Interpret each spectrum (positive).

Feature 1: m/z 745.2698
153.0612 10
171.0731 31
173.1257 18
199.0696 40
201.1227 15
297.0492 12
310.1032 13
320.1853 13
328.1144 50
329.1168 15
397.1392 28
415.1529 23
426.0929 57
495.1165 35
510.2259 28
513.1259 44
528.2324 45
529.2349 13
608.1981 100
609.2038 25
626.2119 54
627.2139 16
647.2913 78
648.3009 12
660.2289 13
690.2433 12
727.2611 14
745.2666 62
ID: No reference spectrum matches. No confident formula. Neutral losses: H2O to 727.2611, H3PO4 to 647.2913. It comes off at 1.2 min.

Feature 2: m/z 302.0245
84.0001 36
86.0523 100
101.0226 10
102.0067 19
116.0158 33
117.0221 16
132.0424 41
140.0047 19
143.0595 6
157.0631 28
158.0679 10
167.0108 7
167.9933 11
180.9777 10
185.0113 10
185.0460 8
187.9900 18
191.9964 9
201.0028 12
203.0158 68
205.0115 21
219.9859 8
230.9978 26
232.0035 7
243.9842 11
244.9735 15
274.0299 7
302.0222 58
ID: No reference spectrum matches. No confident formula. It comes off at 1.8 min.

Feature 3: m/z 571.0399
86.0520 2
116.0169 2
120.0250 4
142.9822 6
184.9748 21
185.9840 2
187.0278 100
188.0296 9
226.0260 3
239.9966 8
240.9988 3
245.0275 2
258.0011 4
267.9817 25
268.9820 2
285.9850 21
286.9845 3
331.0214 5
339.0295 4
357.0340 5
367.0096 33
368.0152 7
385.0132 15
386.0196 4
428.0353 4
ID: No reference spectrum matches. Formula candidates: C22H21O14P2+ (100% of fragment height). It comes off at 1.9 min.

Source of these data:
Organism listed for the study: Homo sapiens
Acquired on: maXis
Setting: aerobic
Extract: SPE, 100% methanol elution
Method: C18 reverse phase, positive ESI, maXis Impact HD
Material: culture supernatant
Strain: Enterococcus faecalis R712
Medium: tryptic soy broth
Project: HMP cultures full set
Repository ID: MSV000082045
